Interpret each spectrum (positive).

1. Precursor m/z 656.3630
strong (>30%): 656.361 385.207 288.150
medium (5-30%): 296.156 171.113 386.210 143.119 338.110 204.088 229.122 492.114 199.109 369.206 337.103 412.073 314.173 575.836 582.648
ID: C29H50N7O10+; most likely C29H49N7O10 as [M+H]+. No structure assigned. Likely class: Polypeptides. This scan alone may not settle the call. Confidence 0.82. It comes off at 2.0 min.
Chance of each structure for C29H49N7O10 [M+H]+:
- CC(N)C(=O)NC(C(=O)NC(C(=O)N1CCCC1C(=O)N1CCCC1C(=O)NC(C(=O)NC(C)C(=O)O)C(C)O)C(C)O)C(C)C (in silico), p=0.12
- none of these, p=0.88
Peaks:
- m/z 656.361 C29H50N7O10+ precursor
- m/z 369.206 C23H29O4+
- m/z 296.156 C9H22N5O6+
- m/z 229.122 C15H17O2+
- m/z 204.088 C9H10N5O+
- m/z 199.109 C9H15N2O3+
- m/z 171.113 C8H15N2O2+

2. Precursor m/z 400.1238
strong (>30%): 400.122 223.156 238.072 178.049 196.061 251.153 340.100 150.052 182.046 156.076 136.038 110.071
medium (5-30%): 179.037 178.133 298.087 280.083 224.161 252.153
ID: Ion formula C17H22NO10+; adduct and structure open. Another ion of the same compound would help confirm this. It comes off at 2.1 min.

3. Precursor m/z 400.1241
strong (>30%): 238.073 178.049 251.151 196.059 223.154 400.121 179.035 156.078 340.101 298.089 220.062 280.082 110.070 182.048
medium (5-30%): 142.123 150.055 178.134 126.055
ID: Neutral losses: C6H10O5 to 238.073, C6H12O6 to 220.062. Small ions: 142.123 C8H16NO+. It comes off at 2.1 min.

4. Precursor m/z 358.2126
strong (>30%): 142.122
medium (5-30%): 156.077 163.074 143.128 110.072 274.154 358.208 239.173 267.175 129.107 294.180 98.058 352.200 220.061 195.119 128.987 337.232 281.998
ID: Ion formula probably C20H28N3O3+. Confidence 0.52. It comes off at 2.1 min.
Peaks:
- m/z 294.180 C15H24N3O3+ (loss of C5H4)
- m/z 274.154 C15H20N3O2+ (loss of C5H8O)
- m/z 267.175 C19H23O+ (loss of CH5N3O2)
- m/z 163.074 C8H9N3O+•
- m/z 156.077 C6H10N3O2+
- m/z 142.122 C8H16NO+

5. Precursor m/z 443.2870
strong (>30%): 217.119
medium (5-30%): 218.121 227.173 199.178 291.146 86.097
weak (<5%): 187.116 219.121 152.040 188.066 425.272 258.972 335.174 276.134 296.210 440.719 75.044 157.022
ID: Ion formula probably C21H39N4O6+. Confidence 0.80. It comes off at 2.1 min.
Chance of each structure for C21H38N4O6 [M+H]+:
- CCC(C)C(N)C(=O)NC(C(=O)N1CCCC1C(=O)NC(C(=O)O)C(C)O)C(C)CC (in silico), p=0.05
- CCC(C)C(N)C(=O)NC(CC(C)C)C(=O)N1CCCC1C(=O)NC(C(=O)O)C(C)O (in silico), p=0.05
- CCC(C)C(NC(=O)C(N)CC(C)C)C(=O)N1CCCC1C(=O)NC(C(=O)O)C(C)O (in silico), p=0.04
- CC(C)CC(N)C(=O)NC(CC(C)C)C(=O)N1CCCC1C(=O)NC(C(=O)O)C(C)O (in silico), p=0.03
- none of these, p=0.83
Peaks:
- m/z 217.119 C9H17N2O4+
- m/z 86.097 C5H12N+

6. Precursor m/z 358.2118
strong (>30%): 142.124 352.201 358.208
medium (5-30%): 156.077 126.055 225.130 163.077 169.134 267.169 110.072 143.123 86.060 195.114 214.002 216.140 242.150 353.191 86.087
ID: Small ions: 169.134 C9H17N2O+, 142.124 C8H16NO+, 86.060 C4H8NO+. It comes off at 2.1 min.

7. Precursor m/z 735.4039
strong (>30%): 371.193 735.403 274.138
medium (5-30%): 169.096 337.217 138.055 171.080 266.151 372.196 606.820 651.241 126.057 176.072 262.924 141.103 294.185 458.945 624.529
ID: Small ions: 141.103 C7H13N2O+. It comes off at 2.1 min.

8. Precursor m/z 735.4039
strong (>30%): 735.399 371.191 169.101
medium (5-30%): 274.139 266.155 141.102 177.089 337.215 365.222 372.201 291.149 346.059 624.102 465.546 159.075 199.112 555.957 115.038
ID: Small ions: 169.101 C13H13+, 141.102 C7H13N2O+. It comes off at 2.1 min.

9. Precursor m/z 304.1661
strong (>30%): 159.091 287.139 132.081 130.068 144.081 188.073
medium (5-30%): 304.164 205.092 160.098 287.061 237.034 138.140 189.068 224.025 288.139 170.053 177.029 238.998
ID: C16H22N3O3+; most likely C16H21N3O3 as [M+H]+. No structure assigned. Likely class: Carboxylic acids and derivatives. This scan alone may not settle the call. Confidence 0.76. It comes off at 2.1 min.
Chance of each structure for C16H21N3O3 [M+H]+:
- tryptophylvaline, CC(C)C(NC(=O)C(N)Cc1c[nH]c2ccccc12)C(=O)O, p=0.10
- COC(=O)C(C)(C)NC(=O)C(N)Cc1c[nH]c2ccccc12 (in silico), p=0.07
- 2-(2-aminopentanoylamino)-3-(1H-indol-3-yl)propanoic acid, CCCC(N)C(=O)NC(Cc1c[nH]c2ccccc12)C(=O)O, p=0.04
- none of these, p=0.79
Peaks:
- m/z 304.164 C16H22N3O3+ precursor
- m/z 287.139 C16H19N2O3+ (loss of NH3)
- m/z 177.029 C8H5N2O3+
- m/z 159.091 C10H11N2+
- m/z 144.081 C10H10N+
- m/z 132.081 C9H10N+

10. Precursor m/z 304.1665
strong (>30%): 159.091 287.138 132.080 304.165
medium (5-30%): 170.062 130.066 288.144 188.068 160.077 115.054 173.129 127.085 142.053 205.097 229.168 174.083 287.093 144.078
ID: [M+H]+ of C16H21N3O3; a weak lead is tryptophylvaline, CC(C)C(NC(=O)C(N)Cc1c[nH]c2ccccc12)C(=O)O or something close to it. Likely class: Carboxylic acids and derivatives. Confidence 0.51. It comes off at 2.1 min.
Chance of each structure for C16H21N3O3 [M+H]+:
- tryptophylvaline, CC(C)C(NC(=O)C(N)Cc1c[nH]c2ccccc12)C(=O)O, p=0.51
- Val-trp, CC(C)C(N)C(=O)NC(Cc1c[nH]c2ccccc12)C(=O)O, p=0.11
- none of these, p=0.38
Peaks:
- m/z 304.165 C16H22N3O3+ precursor
- m/z 287.138 C16H19N2O3+ (loss of NH3)
- m/z 205.097 C11H13N2O2+ (loss of C5H9NO)
- m/z 173.129 C8H17N2O2+
- m/z 159.091 C10H11N2+
- m/z 144.078 C5H10N3O2+
- m/z 130.066 C9H8N+
- m/z 115.054 C9H7+

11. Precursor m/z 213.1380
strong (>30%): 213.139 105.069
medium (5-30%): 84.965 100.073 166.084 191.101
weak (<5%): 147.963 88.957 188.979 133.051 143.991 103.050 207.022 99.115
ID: Ion formula C14H17N2+; adduct and structure open. This scan alone may not settle the call. Confidence 0.96. It comes off at 2.2 min.
Chance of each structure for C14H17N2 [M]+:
- 3-methyl-1-[(3-methylphenyl)methyl]pyridin-1-ium-2-amine, Cc1cccc(C[n+]2cccc(C)c2N)c1, p=0.15
- 4-methyl-1-[(3-methylphenyl)methyl]pyridin-1-ium-2-amine, Cc1cccc(C[n+]2ccc(C)cc2N)c1, p=0.15
- 5-methyl-1-[(3-methylphenyl)methyl]pyridin-1-ium-2-amine, Cc1cccc(C[n+]2cc(C)ccc2N)c1, p=0.11
- none of these, p=0.59
Peaks:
- m/z 213.139 C14H17N2+ precursor
- m/z 105.069 C8H9+

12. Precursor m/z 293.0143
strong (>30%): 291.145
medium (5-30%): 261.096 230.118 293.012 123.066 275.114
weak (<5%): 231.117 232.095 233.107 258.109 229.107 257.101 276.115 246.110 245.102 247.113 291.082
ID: Ion formula probably C9H10N4NaO2S2+. This scan alone may not settle the call. Much of the strong signal is not assigned to this ion. It comes off at 2.2 min.

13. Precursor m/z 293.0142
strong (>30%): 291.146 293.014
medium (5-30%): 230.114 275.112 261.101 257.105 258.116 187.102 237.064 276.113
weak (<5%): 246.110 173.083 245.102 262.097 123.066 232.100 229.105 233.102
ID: Ion formula probably C9H10N4NaO2S2+. This scan alone may not settle the call. Much of the strong signal is not assigned to this ion. It comes off at 2.2 min.

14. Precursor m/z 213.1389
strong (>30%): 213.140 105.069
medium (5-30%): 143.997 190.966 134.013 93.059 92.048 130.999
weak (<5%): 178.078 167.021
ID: C14H17N2+; most likely C14H16N2 as [M+H]+. No structure assigned. It comes off at 2.2 min.

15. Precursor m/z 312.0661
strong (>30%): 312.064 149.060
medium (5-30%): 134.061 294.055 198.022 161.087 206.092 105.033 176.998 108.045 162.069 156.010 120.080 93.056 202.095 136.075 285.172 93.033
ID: [M+H]+ of C12H13N3O5S; best candidate, uncertain: N4-acetyl-5-hydroxysulfamethoxazole*, CC(=O)Nc1ccc(S(=O)(=O)Nc2cc(CO)on2)cc1. This scan alone may not settle the call. Confidence 0.58. It comes off at 2.2 min.
Chance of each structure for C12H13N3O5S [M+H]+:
- N4-acetyl-5-hydroxysulfamethoxazole*, CC(=O)Nc1ccc(S(=O)(=O)Nc2cc(CO)on2)cc1, p=0.58
- COc1cc(NS(=O)(=O)c2ccc(NC(C)=O)cc2)no1 (in silico), p=0.03
- none of these, p=0.39
Peaks:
- m/z 312.064 C12H14N3O5S+ precursor
- m/z 294.055 C12H12N3O4S+ (loss of H2O)
- m/z 206.092 C10H12N3O2+
- m/z 198.022 C8H8NO3S+
- m/z 162.069 C10H10O2+•
- m/z 149.060 C9H9O2+
- m/z 120.080 C8H10N+
- m/z 108.045 C6H6NO+
- m/z 105.033 C7H5O+
- m/z 93.056 C3H9O3+
- m/z 93.033 C6H5O+

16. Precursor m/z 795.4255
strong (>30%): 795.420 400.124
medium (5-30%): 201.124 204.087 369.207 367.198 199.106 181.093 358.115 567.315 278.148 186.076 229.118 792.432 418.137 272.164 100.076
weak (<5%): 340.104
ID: Small ions: 100.076 C5H10NO+. It comes off at 2.3 min.

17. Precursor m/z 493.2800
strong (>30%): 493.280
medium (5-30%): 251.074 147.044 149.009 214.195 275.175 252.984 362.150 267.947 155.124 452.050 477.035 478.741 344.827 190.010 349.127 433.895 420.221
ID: Ion formula probably C28H37N4O4+. This scan alone may not settle the call. It comes off at 2.3 min.

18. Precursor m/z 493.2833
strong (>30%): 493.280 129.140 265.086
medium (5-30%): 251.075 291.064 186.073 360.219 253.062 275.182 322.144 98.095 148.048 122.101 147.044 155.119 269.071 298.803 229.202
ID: Ion formula probably C28H37N4O4+. This scan alone may not settle the call. It comes off at 2.3 min.

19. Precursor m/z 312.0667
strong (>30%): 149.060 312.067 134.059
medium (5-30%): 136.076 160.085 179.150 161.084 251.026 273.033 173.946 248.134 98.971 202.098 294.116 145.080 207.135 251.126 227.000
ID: [M+H]+ of C12H13N3O5S; best candidate, uncertain: N4-acetyl-5-hydroxysulfamethoxazole*, CC(=O)Nc1ccc(S(=O)(=O)Nc2cc(CO)on2)cc1. This scan alone may not settle the call. Confidence 0.58. It comes off at 2.3 min.
Chance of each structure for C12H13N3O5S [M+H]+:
- N4-acetyl-5-hydroxysulfamethoxazole*, CC(=O)Nc1ccc(S(=O)(=O)Nc2cc(CO)on2)cc1, p=0.58
- COc1cc(NS(=O)(=O)c2ccc(NC(C)=O)cc2)no1 (in silico), p=0.03
- none of these, p=0.39
Peaks:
- m/z 312.067 C12H14N3O5S+ precursor
- m/z 202.098 C11H12N3O+
- m/z 161.084 C10H11NO+•
- m/z 149.060 C9H9O2+
- m/z 136.076 C8H10NO+

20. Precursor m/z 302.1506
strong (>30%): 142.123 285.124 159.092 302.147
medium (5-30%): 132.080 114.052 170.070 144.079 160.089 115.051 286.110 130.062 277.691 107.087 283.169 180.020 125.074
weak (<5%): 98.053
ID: Likely trp-pro, NC(Cc1c[nH]c2ccccc12)C(=O)N1CCCC1C(=O)O or a close isomer (C16H19N3O3, [M+H]+). Likely class: Carboxylic acids and derivatives. Confidence 0.78. It comes off at 2.3 min.
Chance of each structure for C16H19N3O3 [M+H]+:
- trp-pro, NC(Cc1c[nH]c2ccccc12)C(=O)N1CCCC1C(=O)O, p=0.78
- none of these, p=0.22
Peaks:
- m/z 302.147 C16H20N3O3+ precursor
- m/z 285.124 C16H17N2O3+ (loss of NH3)
- m/z 170.070 C7H10N2O3+•
- m/z 159.092 C10H11N2+
- m/z 142.123 C8H16NO+
- m/z 130.062 C4H8N3O2+
- m/z 115.051 C4H7N2O2+

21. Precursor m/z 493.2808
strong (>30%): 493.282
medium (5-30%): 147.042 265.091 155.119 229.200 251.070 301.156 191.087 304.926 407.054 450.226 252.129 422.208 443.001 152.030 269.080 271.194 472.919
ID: Ion formula probably C28H37N4O4+. This scan alone may not settle the call. It comes off at 2.3 min.

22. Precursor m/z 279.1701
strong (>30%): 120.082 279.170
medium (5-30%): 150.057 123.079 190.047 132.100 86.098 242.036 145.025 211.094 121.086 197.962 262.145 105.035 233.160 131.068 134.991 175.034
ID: C15H23N2O3+; most likely C15H22N2O3 as [M+H]+. No structure assigned. It comes off at 2.3 min.

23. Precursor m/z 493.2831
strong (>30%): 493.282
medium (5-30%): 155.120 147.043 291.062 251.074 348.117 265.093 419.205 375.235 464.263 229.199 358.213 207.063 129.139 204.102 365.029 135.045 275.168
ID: Ion formula probably C28H37N4O4+. This scan alone may not settle the call. It comes off at 2.3 min.

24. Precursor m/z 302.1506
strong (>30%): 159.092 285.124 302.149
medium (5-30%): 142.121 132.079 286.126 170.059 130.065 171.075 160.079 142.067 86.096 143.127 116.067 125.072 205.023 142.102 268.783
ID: Likely trp-pro, NC(Cc1c[nH]c2ccccc12)C(=O)N1CCCC1C(=O)O or a close isomer (C16H19N3O3, [M+H]+). Likely class: Carboxylic acids and derivatives. This scan alone may not settle the call. Confidence 0.73. It comes off at 2.3 min.
Chance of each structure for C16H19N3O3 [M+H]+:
- trp-pro, NC(Cc1c[nH]c2ccccc12)C(=O)N1CCCC1C(=O)O, p=0.73
- NC(Cc1cc2ccccc2[nH]1)C(=O)N1CCCC1C(=O)O, p=0.05
- none of these, p=0.22
Peaks:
- m/z 302.149 C16H20N3O3+ precursor
- m/z 285.124 C16H17N2O3+ (loss of NH3)
- m/z 159.092 C10H11N2+
- m/z 130.065 C9H8N+
- m/z 86.096 C5H12N+

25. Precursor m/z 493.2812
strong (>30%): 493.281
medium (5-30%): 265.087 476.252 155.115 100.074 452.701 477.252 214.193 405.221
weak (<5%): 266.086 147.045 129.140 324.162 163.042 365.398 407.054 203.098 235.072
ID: Ion formula probably C28H37N4O4+. This scan alone may not settle the call. It comes off at 2.3 min.

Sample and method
Species: Homo sapiens
Instrument: impact
Study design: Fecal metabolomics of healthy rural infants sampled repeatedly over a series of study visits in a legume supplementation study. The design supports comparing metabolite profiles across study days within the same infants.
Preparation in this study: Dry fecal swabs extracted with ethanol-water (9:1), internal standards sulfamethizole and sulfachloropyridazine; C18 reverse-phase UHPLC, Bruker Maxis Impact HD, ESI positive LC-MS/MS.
Extract: ethanol-water (9:1)
Method: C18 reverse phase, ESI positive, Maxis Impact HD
Material: feces
Clinical group: healthy
Time: day 0
Data set: Malawi Legume Study
